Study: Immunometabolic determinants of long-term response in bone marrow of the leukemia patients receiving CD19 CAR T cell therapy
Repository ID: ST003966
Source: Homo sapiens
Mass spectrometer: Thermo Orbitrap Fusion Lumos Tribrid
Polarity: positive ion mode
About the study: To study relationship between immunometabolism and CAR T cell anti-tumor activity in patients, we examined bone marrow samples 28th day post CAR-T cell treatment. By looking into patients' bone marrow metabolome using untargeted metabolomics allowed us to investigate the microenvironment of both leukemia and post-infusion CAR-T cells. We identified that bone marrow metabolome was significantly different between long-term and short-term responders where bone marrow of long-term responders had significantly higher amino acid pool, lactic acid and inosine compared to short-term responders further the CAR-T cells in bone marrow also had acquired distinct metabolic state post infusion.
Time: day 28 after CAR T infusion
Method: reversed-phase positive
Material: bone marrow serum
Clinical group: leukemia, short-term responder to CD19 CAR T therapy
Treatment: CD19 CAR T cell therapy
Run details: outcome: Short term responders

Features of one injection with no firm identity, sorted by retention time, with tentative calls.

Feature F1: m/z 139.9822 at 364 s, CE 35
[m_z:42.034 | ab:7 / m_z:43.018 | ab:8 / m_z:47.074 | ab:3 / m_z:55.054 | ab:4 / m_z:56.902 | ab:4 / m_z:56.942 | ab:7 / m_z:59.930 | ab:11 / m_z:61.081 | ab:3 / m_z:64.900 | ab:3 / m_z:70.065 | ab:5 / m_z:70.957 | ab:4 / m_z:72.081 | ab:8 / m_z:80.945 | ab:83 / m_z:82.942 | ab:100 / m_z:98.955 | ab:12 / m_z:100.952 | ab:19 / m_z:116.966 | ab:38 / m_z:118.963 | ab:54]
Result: Reads as inorganic or metal-containing ion.

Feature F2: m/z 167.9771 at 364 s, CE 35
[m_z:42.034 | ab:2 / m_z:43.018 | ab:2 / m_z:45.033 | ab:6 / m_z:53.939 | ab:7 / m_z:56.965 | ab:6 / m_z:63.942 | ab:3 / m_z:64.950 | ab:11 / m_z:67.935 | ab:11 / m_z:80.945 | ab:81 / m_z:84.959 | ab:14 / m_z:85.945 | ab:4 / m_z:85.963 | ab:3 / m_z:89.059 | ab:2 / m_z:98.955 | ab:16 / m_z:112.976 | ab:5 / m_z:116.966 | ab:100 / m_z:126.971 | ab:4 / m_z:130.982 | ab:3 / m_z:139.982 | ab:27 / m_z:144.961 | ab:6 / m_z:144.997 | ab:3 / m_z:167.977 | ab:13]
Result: Reads as inorganic or metal-containing ion.

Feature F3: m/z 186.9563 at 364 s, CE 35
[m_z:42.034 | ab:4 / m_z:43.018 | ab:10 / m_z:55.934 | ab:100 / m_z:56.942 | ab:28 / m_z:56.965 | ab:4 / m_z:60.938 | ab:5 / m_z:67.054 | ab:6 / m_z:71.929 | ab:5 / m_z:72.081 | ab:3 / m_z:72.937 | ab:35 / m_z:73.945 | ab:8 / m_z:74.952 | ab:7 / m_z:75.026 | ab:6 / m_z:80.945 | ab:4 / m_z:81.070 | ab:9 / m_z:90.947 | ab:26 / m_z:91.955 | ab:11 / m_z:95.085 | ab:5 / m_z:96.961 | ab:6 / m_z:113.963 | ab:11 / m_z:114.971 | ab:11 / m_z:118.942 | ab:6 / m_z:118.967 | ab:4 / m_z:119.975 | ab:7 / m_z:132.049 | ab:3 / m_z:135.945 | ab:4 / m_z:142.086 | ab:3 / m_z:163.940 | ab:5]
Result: Reads as inorganic or metal-containing ion.

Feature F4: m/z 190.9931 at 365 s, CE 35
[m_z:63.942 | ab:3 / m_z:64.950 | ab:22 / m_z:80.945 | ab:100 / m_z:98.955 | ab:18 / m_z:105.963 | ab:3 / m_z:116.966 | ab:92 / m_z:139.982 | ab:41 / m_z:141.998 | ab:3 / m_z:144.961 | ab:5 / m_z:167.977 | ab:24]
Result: Reads as inorganic or metal-containing ion.

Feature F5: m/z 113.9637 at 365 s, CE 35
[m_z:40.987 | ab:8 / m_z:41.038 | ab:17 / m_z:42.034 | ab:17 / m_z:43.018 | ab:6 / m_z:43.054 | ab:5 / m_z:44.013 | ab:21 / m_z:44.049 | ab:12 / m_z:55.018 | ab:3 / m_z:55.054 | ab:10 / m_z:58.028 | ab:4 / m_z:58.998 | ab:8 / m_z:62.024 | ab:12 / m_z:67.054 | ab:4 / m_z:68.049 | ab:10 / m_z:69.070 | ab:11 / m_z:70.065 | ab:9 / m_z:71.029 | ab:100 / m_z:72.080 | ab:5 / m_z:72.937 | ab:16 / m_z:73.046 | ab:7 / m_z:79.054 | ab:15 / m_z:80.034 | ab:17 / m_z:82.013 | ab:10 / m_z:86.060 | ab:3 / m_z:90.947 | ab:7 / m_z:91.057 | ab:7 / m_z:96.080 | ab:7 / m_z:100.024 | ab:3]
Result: No confident match or formula.

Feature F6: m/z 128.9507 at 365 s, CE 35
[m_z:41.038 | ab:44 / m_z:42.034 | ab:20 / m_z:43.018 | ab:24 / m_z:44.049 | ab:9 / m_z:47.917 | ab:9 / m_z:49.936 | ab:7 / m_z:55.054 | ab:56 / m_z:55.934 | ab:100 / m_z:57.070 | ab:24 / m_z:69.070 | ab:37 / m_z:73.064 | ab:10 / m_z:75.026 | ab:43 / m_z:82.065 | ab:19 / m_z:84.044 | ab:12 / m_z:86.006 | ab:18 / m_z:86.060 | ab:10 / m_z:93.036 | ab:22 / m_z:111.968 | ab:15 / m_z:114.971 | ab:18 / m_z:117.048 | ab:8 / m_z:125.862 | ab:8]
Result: Ion formula probably C2H3Cl2O2+. The call may need more than this one scan. Much of the strong signal is not assigned to this ion.

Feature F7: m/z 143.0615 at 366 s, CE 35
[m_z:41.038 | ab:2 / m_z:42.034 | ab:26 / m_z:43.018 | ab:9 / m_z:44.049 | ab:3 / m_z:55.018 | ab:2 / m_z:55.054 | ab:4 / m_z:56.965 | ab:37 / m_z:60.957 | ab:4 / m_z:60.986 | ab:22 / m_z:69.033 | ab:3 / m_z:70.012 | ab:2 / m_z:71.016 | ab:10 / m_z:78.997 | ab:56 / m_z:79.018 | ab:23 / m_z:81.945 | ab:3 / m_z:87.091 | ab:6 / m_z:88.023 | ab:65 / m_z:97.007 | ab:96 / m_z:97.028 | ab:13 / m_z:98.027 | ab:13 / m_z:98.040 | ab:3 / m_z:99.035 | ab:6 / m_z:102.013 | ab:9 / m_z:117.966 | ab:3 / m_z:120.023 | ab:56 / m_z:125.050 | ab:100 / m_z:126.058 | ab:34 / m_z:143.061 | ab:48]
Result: Neutral losses: H2O to 125.050.

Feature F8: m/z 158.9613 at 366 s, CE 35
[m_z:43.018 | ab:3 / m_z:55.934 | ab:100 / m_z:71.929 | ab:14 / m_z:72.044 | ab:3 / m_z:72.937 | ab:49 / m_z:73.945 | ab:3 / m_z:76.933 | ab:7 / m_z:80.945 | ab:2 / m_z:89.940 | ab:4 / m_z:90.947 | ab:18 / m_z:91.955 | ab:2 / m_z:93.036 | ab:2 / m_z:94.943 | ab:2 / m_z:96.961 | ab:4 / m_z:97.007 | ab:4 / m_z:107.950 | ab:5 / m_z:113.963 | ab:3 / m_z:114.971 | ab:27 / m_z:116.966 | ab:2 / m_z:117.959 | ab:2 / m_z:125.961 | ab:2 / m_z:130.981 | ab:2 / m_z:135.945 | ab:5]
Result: Reads as inorganic or metal-containing ion.

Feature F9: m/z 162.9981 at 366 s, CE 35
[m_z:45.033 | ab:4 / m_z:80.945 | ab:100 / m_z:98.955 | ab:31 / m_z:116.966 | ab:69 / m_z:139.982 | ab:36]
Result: Reads as inorganic or metal-containing ion.

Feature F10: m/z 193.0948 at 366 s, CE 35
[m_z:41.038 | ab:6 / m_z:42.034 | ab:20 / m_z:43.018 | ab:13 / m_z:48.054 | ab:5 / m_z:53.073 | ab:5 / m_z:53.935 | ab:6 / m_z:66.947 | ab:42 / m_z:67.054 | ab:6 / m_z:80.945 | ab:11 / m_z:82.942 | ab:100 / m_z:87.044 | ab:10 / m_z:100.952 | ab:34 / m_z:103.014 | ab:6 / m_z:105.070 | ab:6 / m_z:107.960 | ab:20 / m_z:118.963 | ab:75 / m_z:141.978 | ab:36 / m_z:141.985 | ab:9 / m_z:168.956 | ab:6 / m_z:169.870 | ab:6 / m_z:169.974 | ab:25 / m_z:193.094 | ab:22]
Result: Composition C8H14N2NaO2+; not identified further. Another ion of the same compound would help confirm this. Much of the strong signal is not assigned to this ion.

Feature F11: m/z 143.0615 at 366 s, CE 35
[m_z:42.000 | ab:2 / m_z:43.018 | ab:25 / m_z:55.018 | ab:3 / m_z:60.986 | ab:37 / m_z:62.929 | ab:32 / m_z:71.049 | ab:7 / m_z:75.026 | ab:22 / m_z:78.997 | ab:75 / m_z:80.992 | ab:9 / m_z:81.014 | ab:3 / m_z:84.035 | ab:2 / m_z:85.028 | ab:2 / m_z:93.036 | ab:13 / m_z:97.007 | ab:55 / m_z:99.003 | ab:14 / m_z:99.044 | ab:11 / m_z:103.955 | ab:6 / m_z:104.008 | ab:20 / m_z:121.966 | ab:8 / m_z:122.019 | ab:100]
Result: Not annotated.

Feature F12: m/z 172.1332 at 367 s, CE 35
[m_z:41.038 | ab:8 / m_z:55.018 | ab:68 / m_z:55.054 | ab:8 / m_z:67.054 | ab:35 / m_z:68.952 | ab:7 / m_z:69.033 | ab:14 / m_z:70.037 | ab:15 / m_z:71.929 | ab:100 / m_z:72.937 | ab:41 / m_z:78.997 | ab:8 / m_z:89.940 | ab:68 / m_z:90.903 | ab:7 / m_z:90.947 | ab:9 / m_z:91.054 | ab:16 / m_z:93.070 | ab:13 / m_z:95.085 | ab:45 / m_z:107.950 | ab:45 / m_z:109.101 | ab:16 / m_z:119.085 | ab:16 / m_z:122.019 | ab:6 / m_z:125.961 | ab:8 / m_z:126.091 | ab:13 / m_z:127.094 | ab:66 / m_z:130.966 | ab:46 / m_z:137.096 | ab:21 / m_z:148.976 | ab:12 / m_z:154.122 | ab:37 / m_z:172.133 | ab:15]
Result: Best structure, with high confidence: gabapentin, NCC1(CC(=O)O)CCCCC1 (C9H17NO2, [M+H]+). Much of the strong signal is not assigned to this ion.

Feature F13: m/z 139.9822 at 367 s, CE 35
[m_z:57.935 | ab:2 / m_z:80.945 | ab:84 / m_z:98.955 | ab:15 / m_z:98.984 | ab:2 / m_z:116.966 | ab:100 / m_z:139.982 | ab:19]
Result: Reads as inorganic or metal-containing ion.

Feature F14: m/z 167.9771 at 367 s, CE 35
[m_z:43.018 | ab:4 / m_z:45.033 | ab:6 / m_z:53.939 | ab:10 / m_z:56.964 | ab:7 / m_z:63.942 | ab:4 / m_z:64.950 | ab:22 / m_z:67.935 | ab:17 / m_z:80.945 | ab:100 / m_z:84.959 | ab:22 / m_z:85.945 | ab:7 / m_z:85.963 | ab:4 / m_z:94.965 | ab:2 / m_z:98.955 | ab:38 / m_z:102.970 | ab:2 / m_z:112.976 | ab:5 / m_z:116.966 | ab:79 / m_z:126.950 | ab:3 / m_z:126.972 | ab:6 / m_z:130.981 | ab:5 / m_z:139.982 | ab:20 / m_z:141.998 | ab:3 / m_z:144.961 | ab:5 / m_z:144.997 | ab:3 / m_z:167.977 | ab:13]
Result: Reads as inorganic or metal-containing ion.

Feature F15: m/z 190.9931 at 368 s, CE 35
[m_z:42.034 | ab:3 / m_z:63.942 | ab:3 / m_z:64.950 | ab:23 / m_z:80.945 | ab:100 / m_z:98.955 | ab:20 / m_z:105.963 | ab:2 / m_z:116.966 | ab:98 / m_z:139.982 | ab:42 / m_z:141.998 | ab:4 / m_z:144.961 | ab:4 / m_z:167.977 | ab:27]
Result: Reads as inorganic or metal-containing ion.

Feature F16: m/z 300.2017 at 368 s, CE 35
[m_z:59.060 | ab:9 / m_z:65.038 | ab:29 | annotation:C5H5+ / m_z:85.076 | ab:5 / m_z:87.044 | ab:3 / m_z:89.059 | ab:100 | annotation:C4H9O2+ / m_z:92.049 | ab:5 / m_z:93.033 | ab:13 | annotation:C6H5O+ / m_z:103.086 | ab:7 / m_z:108.044 | ab:37 / m_z:133.085 | ab:41 | annotation:C6H13O3+ / m_z:134.060 | ab:82 / m_z:150.054 | ab:2 / m_z:156.011 | ab:3 / m_z:162.066 | ab:7 / m_z:177.112 | ab:5 / m_z:198.021 | ab:50 / m_z:256.074 | ab:3 / m_z:283.175 | ab:7 | annotation:C12H27O7+]
Result: Composition C12H30NO7+; not identified further. This scan alone may not settle the call.

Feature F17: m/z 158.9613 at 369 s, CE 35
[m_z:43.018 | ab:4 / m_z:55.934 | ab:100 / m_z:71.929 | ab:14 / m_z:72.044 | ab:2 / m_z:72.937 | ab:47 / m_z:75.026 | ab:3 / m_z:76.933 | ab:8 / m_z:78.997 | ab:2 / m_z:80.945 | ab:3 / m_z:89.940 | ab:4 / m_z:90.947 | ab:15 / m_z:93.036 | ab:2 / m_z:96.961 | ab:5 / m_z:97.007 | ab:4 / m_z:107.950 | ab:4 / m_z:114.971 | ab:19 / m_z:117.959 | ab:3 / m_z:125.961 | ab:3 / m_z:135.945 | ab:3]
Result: Reads as inorganic or metal-containing ion.

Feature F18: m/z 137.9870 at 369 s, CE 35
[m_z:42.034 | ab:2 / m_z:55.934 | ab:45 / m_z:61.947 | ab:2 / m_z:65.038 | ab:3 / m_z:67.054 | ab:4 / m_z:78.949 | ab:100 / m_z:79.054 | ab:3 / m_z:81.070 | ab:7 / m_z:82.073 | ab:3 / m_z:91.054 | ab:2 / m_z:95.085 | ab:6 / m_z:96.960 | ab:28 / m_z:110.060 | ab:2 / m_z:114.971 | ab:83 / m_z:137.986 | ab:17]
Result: Unknown.

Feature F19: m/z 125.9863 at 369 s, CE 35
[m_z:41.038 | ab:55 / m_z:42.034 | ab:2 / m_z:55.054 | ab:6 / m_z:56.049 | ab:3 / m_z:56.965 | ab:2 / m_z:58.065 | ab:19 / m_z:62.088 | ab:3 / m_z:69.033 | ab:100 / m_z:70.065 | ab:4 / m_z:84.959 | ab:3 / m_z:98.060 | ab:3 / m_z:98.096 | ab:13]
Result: No annotation. The spectrum may be mixed.
